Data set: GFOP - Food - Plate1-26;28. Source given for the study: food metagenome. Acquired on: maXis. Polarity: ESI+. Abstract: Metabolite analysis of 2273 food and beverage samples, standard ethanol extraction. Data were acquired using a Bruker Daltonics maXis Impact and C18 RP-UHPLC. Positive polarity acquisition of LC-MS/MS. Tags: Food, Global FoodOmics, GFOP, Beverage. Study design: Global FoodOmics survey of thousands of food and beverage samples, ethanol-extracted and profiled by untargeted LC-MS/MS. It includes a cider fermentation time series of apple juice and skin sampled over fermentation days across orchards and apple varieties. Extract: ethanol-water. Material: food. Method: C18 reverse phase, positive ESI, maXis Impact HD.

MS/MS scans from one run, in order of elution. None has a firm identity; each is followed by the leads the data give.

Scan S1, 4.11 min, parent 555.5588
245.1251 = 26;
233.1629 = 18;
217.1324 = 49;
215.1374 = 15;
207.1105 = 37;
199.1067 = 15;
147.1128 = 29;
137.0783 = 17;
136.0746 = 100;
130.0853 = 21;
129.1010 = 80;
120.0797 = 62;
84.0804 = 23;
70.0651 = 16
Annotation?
Small ions: 84.0804 C5H10N+, 70.0651 C4H8N+. Formula: undetermined. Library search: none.

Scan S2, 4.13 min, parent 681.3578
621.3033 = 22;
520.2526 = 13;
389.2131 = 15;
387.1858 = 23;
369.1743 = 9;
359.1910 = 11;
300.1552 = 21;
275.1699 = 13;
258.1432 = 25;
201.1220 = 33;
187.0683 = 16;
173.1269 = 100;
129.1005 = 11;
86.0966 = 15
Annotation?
Small ions: 86.0966 C5H12N+. Formula: undetermined. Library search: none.

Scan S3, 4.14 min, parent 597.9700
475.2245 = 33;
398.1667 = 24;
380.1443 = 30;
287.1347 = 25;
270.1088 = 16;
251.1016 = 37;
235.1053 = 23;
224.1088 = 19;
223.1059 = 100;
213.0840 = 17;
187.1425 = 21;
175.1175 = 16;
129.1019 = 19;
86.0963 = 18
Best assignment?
Small ions: 86.0963 C5H12N+. Formula: undetermined. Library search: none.

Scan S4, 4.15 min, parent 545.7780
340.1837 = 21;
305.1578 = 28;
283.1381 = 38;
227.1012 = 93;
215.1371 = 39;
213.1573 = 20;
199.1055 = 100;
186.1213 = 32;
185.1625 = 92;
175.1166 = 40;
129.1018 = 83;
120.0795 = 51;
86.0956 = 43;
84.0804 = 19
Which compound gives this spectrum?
Small ions: 86.0956 C5H12N+, 84.0804 C5H10N+. Formula: undetermined. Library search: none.

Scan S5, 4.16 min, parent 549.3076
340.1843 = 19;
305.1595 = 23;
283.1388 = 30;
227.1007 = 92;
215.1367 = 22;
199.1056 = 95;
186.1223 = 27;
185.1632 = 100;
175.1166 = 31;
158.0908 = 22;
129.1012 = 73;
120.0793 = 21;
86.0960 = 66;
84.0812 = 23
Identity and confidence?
Small ions: 158.0908 C6H12N3O2+, 86.0960 C5H12N+, 84.0812 C5H10N+. Formula: undetermined. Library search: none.

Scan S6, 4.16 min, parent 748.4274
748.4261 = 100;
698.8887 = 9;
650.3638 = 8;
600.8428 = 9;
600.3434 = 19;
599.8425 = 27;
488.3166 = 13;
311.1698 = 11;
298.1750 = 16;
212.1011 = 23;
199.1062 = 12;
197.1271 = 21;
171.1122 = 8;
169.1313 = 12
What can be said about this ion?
Formula: undetermined. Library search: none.

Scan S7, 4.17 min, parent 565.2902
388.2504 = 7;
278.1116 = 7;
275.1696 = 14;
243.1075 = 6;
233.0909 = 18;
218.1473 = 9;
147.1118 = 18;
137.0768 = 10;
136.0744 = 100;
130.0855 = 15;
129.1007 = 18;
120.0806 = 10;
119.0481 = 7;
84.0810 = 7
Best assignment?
Small ions: 147.1118 C6H15N2O2+, 130.0855 C6H12NO2+, 84.0810 C5H10N+. Formula: undetermined. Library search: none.

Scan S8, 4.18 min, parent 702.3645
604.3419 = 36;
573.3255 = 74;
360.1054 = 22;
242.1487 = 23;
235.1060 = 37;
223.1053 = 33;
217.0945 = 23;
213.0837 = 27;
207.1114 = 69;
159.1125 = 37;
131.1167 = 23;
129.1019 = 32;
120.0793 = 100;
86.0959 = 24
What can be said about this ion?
Small ions: 86.0959 C5H12N+. Formula: undetermined. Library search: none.

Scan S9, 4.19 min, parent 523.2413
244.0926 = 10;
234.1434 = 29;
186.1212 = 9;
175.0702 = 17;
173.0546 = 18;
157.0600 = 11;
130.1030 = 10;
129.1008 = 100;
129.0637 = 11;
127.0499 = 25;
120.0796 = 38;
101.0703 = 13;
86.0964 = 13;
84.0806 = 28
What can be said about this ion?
Small ions: 173.0546 C6H9N2O4+, 157.0600 C6H9N2O3+, 101.0703 C4H9N2O+, 86.0964 C5H12N+, 84.0806 C5H10N+. Formula: undetermined. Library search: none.

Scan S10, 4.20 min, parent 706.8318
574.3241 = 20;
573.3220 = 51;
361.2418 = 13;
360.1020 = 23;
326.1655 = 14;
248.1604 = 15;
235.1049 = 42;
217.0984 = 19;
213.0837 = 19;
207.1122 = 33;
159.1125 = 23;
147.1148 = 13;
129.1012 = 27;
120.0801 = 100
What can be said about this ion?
Formula: undetermined. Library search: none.

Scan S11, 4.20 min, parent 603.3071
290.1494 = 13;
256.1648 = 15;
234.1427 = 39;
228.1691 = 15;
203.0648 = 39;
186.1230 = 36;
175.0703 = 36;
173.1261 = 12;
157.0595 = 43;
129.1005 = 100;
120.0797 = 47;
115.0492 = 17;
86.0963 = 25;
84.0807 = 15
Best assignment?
Small ions: 157.0595 C6H9N2O3+, 115.0492 C4H7N2O2+, 86.0963 C5H12N+, 84.0807 C5H10N+. Formula: undetermined. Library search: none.

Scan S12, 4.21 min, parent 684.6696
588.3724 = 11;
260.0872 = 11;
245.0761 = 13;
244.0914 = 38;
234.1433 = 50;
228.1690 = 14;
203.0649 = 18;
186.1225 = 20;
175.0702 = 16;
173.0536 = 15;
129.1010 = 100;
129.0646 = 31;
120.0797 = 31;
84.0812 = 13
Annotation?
Small ions: 129.0646 C5H9N2O2+, 84.0812 C5H10N+. Formula: undetermined. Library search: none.

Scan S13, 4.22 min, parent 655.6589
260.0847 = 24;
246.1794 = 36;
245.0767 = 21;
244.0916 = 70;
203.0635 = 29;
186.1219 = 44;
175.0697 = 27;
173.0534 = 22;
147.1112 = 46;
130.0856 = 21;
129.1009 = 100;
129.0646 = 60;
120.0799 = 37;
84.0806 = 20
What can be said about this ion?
Small ions: 147.1112 C6H15N2O2+, 130.0856 C6H12NO2+, 129.0646 C5H9N2O2+, 84.0806 C5H10N+. Formula: undetermined. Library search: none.

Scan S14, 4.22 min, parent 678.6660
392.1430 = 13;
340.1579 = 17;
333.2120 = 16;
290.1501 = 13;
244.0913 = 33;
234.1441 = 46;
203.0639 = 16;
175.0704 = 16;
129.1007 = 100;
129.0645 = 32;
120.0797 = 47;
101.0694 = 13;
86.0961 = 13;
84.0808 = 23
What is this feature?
Small ions: 129.0645 C5H9N2O2+, 86.0961 C5H12N+, 84.0808 C5H10N+. Formula: undetermined. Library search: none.

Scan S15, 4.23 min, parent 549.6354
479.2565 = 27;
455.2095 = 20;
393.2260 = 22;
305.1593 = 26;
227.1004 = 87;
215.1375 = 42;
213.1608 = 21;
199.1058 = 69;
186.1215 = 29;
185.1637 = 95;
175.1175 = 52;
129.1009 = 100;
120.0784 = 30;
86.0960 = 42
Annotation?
Small ions: 86.0960 C5H12N+. Formula: undetermined. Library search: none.

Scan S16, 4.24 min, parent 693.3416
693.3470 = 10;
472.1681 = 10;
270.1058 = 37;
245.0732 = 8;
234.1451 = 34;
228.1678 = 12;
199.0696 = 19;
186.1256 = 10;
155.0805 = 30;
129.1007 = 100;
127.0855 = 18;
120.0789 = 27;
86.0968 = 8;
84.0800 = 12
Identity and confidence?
Small ions: 86.0968 C5H12N+, 84.0800 C5H10N+. Formula: undetermined. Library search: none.

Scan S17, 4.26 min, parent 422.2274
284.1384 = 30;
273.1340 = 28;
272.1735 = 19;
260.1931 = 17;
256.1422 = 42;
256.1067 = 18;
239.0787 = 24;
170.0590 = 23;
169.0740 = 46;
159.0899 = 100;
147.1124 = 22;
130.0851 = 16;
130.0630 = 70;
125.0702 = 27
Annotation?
Small ions: 159.0899 C10H11N2+, 125.0702 C6H9N2O+. Formula: undetermined. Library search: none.

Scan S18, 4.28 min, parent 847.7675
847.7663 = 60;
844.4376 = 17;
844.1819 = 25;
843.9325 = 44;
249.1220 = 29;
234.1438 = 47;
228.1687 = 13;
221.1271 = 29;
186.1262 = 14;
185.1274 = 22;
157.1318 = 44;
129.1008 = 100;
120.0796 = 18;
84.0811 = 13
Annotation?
Small ions: 84.0811 C5H10N+. Formula: undetermined. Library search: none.

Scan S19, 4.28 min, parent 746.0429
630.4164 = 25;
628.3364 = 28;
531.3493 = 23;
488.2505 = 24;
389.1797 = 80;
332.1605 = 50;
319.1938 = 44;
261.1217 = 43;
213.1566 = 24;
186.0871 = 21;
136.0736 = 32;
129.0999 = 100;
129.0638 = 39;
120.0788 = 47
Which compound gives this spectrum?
Formula: undetermined. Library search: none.

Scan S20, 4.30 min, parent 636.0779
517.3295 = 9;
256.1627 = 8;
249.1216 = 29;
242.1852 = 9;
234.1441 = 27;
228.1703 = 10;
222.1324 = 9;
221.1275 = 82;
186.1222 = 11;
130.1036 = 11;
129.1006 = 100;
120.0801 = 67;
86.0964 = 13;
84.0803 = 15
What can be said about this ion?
Small ions: 86.0964 C5H12N+, 84.0803 C5H10N+. Formula: undetermined. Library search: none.

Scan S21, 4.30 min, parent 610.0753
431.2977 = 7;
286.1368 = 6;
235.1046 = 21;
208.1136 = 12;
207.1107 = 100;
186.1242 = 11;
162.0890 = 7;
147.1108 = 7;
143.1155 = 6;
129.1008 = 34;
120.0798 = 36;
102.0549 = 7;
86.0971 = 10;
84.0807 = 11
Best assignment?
Small ions: 102.0549 C4H8NO2+, 84.0807 C5H10N+. Formula: undetermined. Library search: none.

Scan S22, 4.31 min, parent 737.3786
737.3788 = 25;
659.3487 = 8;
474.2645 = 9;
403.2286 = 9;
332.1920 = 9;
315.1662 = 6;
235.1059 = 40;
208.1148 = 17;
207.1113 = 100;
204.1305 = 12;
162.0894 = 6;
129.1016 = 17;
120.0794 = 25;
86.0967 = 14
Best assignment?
Small ions: 86.0967 C5H12N+. Formula: undetermined. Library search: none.

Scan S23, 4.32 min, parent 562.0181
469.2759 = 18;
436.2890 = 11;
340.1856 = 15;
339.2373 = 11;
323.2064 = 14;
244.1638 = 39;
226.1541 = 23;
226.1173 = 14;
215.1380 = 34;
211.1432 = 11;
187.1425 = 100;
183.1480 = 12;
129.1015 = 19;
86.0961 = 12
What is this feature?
Small ions: 86.0961 C5H12N+. Formula: undetermined. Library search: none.

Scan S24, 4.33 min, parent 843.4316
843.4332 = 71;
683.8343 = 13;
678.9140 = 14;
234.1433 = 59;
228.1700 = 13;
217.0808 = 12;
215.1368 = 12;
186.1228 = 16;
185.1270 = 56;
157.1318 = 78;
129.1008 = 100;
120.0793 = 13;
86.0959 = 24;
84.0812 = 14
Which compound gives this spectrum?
Small ions: 86.0959 C5H12N+. Formula: undetermined. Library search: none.

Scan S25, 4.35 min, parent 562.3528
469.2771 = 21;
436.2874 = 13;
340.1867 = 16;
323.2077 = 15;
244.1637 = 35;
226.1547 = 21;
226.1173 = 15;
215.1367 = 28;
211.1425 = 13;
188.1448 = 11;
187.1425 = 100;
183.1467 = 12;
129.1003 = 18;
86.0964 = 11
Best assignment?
Small ions: 86.0964 C5H12N+. Formula: undetermined. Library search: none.

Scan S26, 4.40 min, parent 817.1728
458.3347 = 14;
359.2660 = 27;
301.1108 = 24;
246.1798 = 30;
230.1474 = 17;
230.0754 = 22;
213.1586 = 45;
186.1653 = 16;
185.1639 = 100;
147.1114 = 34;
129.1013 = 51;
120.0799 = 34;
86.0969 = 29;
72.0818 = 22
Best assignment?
Small ions: 147.1114 C6H15N2O2+. Formula: undetermined. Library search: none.

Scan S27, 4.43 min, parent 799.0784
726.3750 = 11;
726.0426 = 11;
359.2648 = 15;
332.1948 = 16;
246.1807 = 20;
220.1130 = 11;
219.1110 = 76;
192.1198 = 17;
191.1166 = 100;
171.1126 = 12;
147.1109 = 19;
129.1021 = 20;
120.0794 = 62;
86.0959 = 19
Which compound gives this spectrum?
Small ions: 86.0959 C5H12N+. Formula: undetermined. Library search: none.

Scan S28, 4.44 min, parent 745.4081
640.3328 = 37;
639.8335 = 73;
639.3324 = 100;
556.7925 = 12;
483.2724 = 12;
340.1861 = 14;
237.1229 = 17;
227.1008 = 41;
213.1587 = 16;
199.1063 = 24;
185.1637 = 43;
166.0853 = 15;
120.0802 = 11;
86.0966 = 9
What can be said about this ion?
Small ions: 86.0966 C5H12N+. Formula: undetermined. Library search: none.

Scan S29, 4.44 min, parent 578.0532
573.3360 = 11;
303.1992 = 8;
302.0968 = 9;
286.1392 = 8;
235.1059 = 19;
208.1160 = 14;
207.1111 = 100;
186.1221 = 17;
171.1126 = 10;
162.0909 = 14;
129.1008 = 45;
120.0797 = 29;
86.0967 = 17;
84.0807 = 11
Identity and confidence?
Small ions: 86.0967 C5H12N+, 84.0807 C5H10N+. Formula: undetermined. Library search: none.
